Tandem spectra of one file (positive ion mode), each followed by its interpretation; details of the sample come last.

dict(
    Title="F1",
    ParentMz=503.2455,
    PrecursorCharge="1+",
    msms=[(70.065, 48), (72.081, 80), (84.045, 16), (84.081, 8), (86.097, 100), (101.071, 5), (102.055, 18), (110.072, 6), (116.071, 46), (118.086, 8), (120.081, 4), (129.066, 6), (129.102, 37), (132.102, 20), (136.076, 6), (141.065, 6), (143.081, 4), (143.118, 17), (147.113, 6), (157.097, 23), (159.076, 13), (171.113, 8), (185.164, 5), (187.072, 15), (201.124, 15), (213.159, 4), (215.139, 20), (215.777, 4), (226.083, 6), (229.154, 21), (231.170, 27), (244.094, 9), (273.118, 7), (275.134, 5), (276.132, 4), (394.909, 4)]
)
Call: By mass alone: 159.076 C6H11N2O3+, 147.113 C6H15N2O2+, 143.118 C7H15N2O+, 141.065 C6H9N2O2+, 136.076 C8H10NO+, 129.066 C5H9N2O2+, 118.086 C5H12NO2+, 116.071 C5H10NO2+, 102.055 C4H8NO2+, 86.097 C5H12N+, 84.081 C5H10N+, 84.045 C4H6NO+, 72.081 C4H10N+, 70.065 C4H8N+. Commonly read as 86.097 (leucine or isoleucine immonium), 84.045 (glutamate or glutamine fragment), 70.065 (proline immonium), though other structures fit. tR 0.9 min.

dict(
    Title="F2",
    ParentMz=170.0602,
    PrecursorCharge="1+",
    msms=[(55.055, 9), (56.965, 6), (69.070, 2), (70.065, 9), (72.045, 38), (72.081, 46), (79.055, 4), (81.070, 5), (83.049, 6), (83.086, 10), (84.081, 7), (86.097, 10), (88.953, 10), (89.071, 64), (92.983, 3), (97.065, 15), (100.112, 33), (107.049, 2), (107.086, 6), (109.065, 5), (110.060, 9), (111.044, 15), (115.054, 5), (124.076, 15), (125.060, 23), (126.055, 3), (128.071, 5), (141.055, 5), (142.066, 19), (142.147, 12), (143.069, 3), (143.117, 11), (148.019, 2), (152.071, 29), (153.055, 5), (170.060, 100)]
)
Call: Best ion formula, uncertain: C11H8NO+. Another ion of the same compound would help confirm this. Much of the strong signal is not assigned to this ion. tR 0.9 min.

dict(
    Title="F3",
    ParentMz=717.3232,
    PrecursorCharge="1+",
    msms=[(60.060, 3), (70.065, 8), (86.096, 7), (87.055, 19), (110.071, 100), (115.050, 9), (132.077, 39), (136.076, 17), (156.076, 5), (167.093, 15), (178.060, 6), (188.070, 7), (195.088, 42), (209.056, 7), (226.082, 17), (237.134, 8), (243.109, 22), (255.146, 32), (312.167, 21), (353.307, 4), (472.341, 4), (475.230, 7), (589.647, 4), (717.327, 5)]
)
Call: By mass alone: 115.050 C4H7N2O2+, 87.055 C3H7N2O+, 86.096 C5H12N+, 70.065 C4H8N+. tR 0.9 min.

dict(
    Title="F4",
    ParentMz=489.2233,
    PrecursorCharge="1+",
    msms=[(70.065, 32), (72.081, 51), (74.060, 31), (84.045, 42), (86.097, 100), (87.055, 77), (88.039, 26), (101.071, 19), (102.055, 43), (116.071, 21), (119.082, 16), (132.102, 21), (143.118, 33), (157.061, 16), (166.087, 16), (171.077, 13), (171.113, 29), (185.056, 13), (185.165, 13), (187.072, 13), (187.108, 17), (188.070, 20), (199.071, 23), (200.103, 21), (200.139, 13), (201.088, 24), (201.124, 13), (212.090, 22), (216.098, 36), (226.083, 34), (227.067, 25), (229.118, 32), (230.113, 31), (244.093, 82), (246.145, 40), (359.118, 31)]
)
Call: By mass alone: 143.118 C7H15N2O+, 119.082 C4H11N2O2+, 116.071 C5H10NO2+, 102.055 C4H8NO2+, 101.071 C4H9N2O+, 88.039 C3H6NO2+, 87.055 C3H7N2O+, 86.097 C5H12N+, 84.045 C4H6NO+, 74.060 C3H8NO+, 72.081 C4H10N+, 70.065 C4H8N+. Commonly read as 86.097 (leucine or isoleucine immonium), 84.045 (glutamate or glutamine fragment), 70.065 (proline immonium), though other structures fit. tR 1.0 min.

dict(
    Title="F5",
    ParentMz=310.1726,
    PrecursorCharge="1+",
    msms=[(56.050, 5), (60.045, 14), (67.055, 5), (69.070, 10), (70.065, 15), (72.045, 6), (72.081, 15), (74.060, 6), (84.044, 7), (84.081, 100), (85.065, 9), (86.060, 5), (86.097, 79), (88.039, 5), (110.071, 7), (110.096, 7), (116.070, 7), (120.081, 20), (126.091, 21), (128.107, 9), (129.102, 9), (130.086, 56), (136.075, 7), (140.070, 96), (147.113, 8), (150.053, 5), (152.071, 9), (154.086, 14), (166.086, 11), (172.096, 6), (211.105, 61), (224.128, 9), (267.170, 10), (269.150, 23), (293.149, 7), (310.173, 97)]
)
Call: Likely formula C13H25N3O4 ([M+Na]+, ion C13H25N3NaO4+). (p = 0.71). tR 1.0 min.
Peak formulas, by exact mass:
56.050 = C3H6N+
60.045 = C2H6NO+
67.055 = C5H7+
69.070 = C5H9+
70.065 = C4H8N+
72.045 = C3H6NO+
72.081 = C4H10N+
74.060 = C3H8NO+
84.044 = C4H6NO+
84.081 = C5H10N+
85.065 = C5H9O+
86.060 = C4H8NO+
86.097 = C5H12N+
88.039 = C3H6NO2+
110.071 = C5H8N3+
110.096 = C7H12N+
116.070 = C5H10NO2+ (loss of C8H15N2NaO2)
120.081 = C8H10N+ (loss of C5H15N2NaO4)
126.091 = C7H12NO+ (loss of C6H13N2NaO3)
128.107 = C7H14NO+ (loss of C6H11N2NaO3)
129.102 = C6H13N2O+ (loss of C7H12NNaO3)
130.086 = C6H12NO2+ (loss of C7H13N2NaO2)
136.075 = C8H10NO+ (loss of C5H15N2NaO3)
140.070 = C7H10NO2+ (loss of C6H15N2NaO2)
147.113 = C6H15N2O2+ (loss of C7H10NNaO2)
150.053 = C6H9NNaO2+ (loss of C7H16N2O2)
152.071 = C8H10NO2+ (loss of C5H15N2NaO2)
154.086 = C8H12NO2+ (loss of C5H13N2NaO2)
166.086 = C9H12NO2+ (loss of C4H13N2NaO2)
172.096 = C8H14NO3+ (loss of C5H11N2NaO)
211.105 = C8H16N2NaO3+ (loss of C5H9NO)
224.128 = C12H18NO3+ (loss of CH7N2NaO)
269.150 = C13H21N2O4+ (loss of H4NNa)
293.149 = C13H22N2NaO4+ (loss of NH3)
310.173 = C13H25N3NaO4+ (precursor)

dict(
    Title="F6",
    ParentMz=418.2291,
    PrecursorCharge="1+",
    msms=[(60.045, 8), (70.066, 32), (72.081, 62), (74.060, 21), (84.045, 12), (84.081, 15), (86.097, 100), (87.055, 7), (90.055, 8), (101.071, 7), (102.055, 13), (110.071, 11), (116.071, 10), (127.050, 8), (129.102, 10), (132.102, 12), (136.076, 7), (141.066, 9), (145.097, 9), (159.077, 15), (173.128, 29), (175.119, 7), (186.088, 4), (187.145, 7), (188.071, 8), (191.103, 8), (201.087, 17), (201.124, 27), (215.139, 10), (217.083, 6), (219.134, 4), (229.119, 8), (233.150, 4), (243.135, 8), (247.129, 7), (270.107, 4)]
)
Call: Candidate ion formulas, none certain: C17H32N5O7+ 0.10. By mass alone: 145.097 C6H13N2O2+, 129.102 C6H13N2O+, 127.050 C5H7N2O2+, 116.071 C5H10NO2+, 110.071 C5H8N3+, 102.055 C4H8NO2+, 101.071 C4H9N2O+, 90.055 C3H8NO2+, 87.055 C3H7N2O+, 86.097 C5H12N+, 84.081 C5H10N+, 84.045 C4H6NO+, 74.060 C3H8NO+, 72.081 C4H10N+, 70.066 C4H8N+, 60.045 C2H6NO+. Commonly read as 86.097 (leucine or isoleucine immonium), 84.081 (lysine or pipecolate immonium), 70.066 (proline immonium), though other structures fit. tR 1.0 min.

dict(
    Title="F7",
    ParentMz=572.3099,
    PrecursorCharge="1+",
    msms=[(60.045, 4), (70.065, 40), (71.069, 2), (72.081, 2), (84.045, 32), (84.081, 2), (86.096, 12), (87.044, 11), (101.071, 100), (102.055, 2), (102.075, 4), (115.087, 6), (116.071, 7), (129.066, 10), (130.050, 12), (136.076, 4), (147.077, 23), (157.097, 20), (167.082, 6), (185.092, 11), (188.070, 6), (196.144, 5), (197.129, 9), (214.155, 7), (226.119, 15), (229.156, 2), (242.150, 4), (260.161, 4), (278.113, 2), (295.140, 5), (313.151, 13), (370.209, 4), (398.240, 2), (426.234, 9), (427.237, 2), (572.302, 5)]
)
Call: By mass alone: 147.077 C5H11N2O3+, 130.050 C5H8NO3+, 129.066 C5H9N2O2+, 116.071 C5H10NO2+, 115.087 C5H11N2O+, 101.071 C4H9N2O+, 87.044 C4H7O2+, 86.096 C5H12N+, 84.045 C4H6NO+, 70.065 C4H8N+. Commonly read as 84.045 (glutamate or glutamine fragment), 70.065 (proline immonium), though other structures fit. tR 1.0 min.

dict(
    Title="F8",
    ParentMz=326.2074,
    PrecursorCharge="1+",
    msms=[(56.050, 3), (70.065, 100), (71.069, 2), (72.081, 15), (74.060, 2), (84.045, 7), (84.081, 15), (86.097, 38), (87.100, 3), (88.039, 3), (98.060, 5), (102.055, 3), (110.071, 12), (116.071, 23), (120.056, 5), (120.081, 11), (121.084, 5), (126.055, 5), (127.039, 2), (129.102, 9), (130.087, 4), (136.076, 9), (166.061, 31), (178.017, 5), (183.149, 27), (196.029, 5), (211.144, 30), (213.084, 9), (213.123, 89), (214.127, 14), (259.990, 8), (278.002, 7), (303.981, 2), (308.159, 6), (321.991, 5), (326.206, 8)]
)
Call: [M+H]+ of C16H27N3O4; a weak lead is Ile-Pro-Pro, CCC(C)C(N)C(=O)N1CCCC1C(=O)N1CCCC1C(=O)O or something close to it. Likely class: Polypeptides. (p = 0.54). tR 1.0 min.
Structure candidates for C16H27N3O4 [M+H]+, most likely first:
Ile-Pro-Pro, CCC(C)C(N)C(=O)N1CCCC1C(=O)N1CCCC1C(=O)O: 54%
Leu-Pro-Pro, CC(C)CC(N)C(=O)N1CCCC1C(=O)N1CCCC1C(=O)O: 13%
other: 33%
Peak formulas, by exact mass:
70.065 = C4H8N+
72.081 = C4H10N+
84.045 = C4H6NO+
84.081 = C5H10N+
86.097 = C5H12N+
98.060 = C5H8NO+
110.071 = C5H8N3+
116.071 = C5H10NO2+
120.056 = C6H6N3+
120.081 = C8H10N+
126.055 = C6H8NO2+
129.102 = C6H13N2O+ (loss of C10H15NO3)
130.087 = C6H12NO2+ (loss of C10H16N2O2)
136.076 = C8H10NO+ (loss of C8H18N2O3)
166.061 = C7H8N3O2+ (loss of C9H20O2)
183.149 = C10H19N2O+ (loss of C6H9NO3)
211.144 = C11H19N2O2+ (loss of C5H9NO2)
213.123 = C10H17N2O3+ (loss of C6H11NO)
326.206 = C16H28N3O4+ (precursor)

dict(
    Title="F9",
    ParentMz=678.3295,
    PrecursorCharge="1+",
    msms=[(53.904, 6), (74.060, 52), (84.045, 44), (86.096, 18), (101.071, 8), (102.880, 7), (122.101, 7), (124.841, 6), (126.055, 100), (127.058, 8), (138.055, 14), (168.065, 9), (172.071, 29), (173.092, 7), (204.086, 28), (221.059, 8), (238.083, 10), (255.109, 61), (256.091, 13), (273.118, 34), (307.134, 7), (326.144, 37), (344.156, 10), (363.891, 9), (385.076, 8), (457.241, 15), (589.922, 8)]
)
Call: By mass alone: 173.092 C7H13N2O3+, 126.055 C6H8NO2+, 101.071 C4H9N2O+, 86.096 C5H12N+, 84.045 C4H6NO+, 74.060 C3H8NO+. Commonly read as 86.096 (leucine or isoleucine immonium), 84.045 (glutamate or glutamine fragment), though other structures fit. tR 1.1 min.

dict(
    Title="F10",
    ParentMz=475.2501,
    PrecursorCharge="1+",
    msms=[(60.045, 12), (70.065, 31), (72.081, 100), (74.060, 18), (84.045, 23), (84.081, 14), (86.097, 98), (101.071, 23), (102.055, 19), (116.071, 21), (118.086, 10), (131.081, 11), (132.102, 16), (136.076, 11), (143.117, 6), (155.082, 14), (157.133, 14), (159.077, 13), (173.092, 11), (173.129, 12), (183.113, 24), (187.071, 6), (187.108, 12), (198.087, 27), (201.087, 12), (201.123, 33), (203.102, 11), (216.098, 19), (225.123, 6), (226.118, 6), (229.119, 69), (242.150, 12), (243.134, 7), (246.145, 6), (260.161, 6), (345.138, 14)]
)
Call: By mass alone: 132.102 C6H14NO2+, 131.081 C5H11N2O2+, 118.086 C5H12NO2+, 116.071 C5H10NO2+, 102.055 C4H8NO2+, 101.071 C4H9N2O+, 86.097 C5H12N+, 84.081 C5H10N+, 84.045 C4H6NO+, 74.060 C3H8NO+, 72.081 C4H10N+, 70.065 C4H8N+, 60.045 C2H6NO+. Commonly read as 86.097 (leucine or isoleucine immonium), 84.045 (glutamate or glutamine fragment), 70.065 (proline immonium), though other structures fit. tR 1.1 min.

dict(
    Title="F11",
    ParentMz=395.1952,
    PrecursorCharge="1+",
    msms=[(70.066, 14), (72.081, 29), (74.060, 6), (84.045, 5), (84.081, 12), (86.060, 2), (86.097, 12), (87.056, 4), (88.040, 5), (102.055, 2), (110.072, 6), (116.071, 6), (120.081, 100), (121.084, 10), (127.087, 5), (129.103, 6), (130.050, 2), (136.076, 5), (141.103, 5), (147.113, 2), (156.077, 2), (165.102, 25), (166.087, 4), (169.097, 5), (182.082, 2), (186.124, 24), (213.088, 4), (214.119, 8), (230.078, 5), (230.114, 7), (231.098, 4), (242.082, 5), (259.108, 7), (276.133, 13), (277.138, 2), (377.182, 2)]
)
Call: [M+H]+ of C18H26N4O6; probably Phe-Gln-Thr, CC(O)C(NC(=O)C(CCC(N)=O)NC(=O)C(N)Cc1ccccc1)C(=O)O or a near isomer. Likely class: Polypeptides. (p = 0.72). tR 1.1 min.
Structure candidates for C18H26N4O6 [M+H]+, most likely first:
Phe-Gln-Thr, CC(O)C(NC(=O)C(CCC(N)=O)NC(=O)C(N)Cc1ccccc1)C(=O)O: 72%
other: 28%
Peak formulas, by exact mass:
70.066 = C4H8N+
72.081 = C4H10N+
74.060 = C3H8NO+
84.045 = C4H6NO+
84.081 = C5H10N+
86.097 = C5H12N+
88.040 = C3H6NO2+
110.072 = C5H8N3+
116.071 = C5H10NO2+
120.081 = C8H10N+
127.087 = C6H11N2O+
129.103 = C6H13N2O+
136.076 = C8H10NO+
141.103 = C7H13N2O+
165.102 = C9H13N2O+
166.087 = C9H12NO2+
169.097 = C8H13N2O2+
186.124 = C8H16N3O2+
213.088 = C9H13N2O4+ (loss of C9H14N2O2)
214.119 = C9H16N3O3+ (loss of C9H11NO3)
230.078 = C8H12N3O5+ (loss of C10H15NO)
230.114 = C9H16N3O4+ (loss of C9H11NO2)
231.098 = C9H15N2O5+ (loss of C9H12N2O)
259.108 = C14H15N2O3+ (loss of C4H12N2O3)
276.133 = C14H18N3O3+ (loss of C4H9NO3)

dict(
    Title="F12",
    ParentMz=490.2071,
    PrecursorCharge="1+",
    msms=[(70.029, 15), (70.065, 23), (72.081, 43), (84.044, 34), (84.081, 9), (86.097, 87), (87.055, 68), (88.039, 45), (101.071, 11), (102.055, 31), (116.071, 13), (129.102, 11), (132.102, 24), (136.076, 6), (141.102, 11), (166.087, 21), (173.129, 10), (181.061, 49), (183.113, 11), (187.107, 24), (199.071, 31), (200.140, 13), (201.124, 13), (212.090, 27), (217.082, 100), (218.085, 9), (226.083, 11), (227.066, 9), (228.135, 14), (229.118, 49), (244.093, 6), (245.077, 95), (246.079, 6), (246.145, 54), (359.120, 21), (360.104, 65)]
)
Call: By mass alone: 116.071 C5H10NO2+, 102.055 C4H8NO2+, 101.071 C4H9N2O+, 88.039 C3H6NO2+, 87.055 C3H7N2O+, 86.097 C5H12N+, 84.081 C5H10N+, 84.044 C4H6NO+, 72.081 C4H10N+, 70.065 C4H8N+, 70.029 C3H4NO+. Commonly read as 86.097 (leucine or isoleucine immonium), 84.044 (glutamate or glutamine fragment), 70.065 (proline immonium), though other structures fit. tR 1.1 min.

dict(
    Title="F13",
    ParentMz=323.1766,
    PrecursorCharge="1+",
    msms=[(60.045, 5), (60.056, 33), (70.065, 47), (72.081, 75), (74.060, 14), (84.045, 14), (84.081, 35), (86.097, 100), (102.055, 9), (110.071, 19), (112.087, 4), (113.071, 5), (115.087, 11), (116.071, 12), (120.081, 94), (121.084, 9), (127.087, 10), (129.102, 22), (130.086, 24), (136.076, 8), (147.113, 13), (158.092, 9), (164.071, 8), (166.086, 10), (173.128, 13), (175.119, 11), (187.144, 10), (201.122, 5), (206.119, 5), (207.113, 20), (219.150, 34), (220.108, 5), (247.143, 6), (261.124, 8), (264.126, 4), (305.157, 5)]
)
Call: Candidate ion formulas, none certain: C20H23N2O2+ 0.14. By mass alone: 136.076 C8H10NO+, 130.086 C6H12NO2+, 120.081 C8H10N+, 116.071 C5H10NO2+, 115.087 C5H11N2O+, 102.055 C4H8NO2+, 86.097 C5H12N+, 84.081 C5H10N+, 84.045 C4H6NO+, 74.060 C3H8NO+, 72.081 C4H10N+, 70.065 C4H8N+. Commonly read as 120.081 (phenylalanine immonium), 86.097 (leucine or isoleucine immonium), 84.081 (lysine or pipecolate immonium), though other structures fit. tR 1.1 min.

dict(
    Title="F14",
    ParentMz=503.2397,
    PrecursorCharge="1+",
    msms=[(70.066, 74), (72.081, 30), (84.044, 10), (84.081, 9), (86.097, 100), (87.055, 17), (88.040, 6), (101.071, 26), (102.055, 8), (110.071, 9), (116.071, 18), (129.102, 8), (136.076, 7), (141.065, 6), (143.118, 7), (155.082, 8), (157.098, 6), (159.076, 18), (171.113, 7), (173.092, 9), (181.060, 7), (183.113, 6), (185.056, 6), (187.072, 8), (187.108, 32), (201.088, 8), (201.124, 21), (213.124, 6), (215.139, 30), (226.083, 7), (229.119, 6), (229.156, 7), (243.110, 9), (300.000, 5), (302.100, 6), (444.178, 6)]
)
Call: By mass alone: 173.092 C7H13N2O3+, 159.076 C6H11N2O3+, 155.082 C7H11N2O2+, 141.065 C6H9N2O2+, 116.071 C5H10NO2+, 110.071 C5H8N3+, 102.055 C4H8NO2+, 101.071 C4H9N2O+, 88.040 C3H6NO2+, 87.055 C3H7N2O+, 86.097 C5H12N+, 84.081 C5H10N+, 84.044 C4H6NO+, 72.081 C4H10N+, 70.066 C4H8N+. Commonly read as 86.097 (leucine or isoleucine immonium), 70.066 (proline immonium), though other structures fit. tR 1.1 min.

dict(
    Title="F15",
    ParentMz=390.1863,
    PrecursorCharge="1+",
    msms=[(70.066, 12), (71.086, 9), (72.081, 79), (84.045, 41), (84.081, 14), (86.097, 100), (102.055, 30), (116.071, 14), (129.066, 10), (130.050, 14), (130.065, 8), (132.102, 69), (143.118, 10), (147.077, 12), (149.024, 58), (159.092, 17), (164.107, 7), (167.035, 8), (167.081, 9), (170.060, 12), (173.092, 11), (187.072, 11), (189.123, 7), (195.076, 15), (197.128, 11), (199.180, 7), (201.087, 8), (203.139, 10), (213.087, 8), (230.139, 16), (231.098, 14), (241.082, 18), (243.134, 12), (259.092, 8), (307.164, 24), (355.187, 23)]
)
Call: [M+H]+ of C16H27N3O8; a weak lead is Glu-Glu-Leu, CC(C)CC(NC(=O)C(CCC(=O)O)NC(=O)C(N)CCC(=O)O)C(=O)O or something close to it. Likely class: Polypeptides. This scan alone may not settle the call. (p = 0.50). tR 1.1 min.
Structure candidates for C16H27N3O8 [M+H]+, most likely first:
Glu-Glu-Leu, CC(C)CC(NC(=O)C(CCC(=O)O)NC(=O)C(N)CCC(=O)O)C(=O)O: 28%
Glu-Glu-Ile, CCC(C)C(NC(=O)C(CCC(=O)O)NC(=O)C(N)CCC(=O)O)C(=O)O: 8%
other: 64%
Peak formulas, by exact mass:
70.066 = C4H8N+
71.086 = C5H11+
72.081 = C4H10N+
84.045 = C4H6NO+
84.081 = C5H10N+
86.097 = C5H12N+
102.055 = C4H8NO2+
116.071 = C5H10NO2+
129.066 = C5H9N2O2+
130.050 = C5H8NO3+
130.065 = C9H8N+
132.102 = C6H14NO2+
143.118 = C7H15N2O+
147.077 = C5H11N2O3+
149.024 = C8H5O3+
159.092 = C10H11N2+
164.107 = C10H14NO+
167.035 = C8H7O4+
167.081 = C8H11N2O2+
170.060 = C11H8NO+
173.092 = C7H13N2O3+
187.072 = C7H11N2O4+
189.123 = C8H17N2O3+
195.076 = C9H11N2O3+ (loss of C7H17NO5)
197.128 = C10H17N2O2+ (loss of C6H11NO6)
199.180 = C11H23N2O+ (loss of C5H5NO7)
201.087 = C8H13N2O4+ (loss of C8H15NO4)
203.139 = C9H19N2O3+ (loss of C7H9NO5)
213.087 = C9H13N2O4+ (loss of C7H15NO4)
230.139 = C11H20NO4+ (loss of C5H8N2O4)
231.098 = C9H15N2O5+ (loss of C7H13NO3)
241.082 = C10H13N2O5+ (loss of C6H15NO3)
243.134 = C11H19N2O4+ (loss of C5H9NO4)
259.092 = C10H15N2O6+ (loss of C6H13NO2)

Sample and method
Source: Mus musculus
Acquired on: Q Exactive
Preparation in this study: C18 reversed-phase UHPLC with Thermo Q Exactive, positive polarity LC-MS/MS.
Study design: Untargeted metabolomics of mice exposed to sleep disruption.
Strain: C57BL/6N
Method: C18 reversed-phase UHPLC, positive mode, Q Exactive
Treatment: sleep disruption (group not specified)
Dataset: ONR MouseStudy
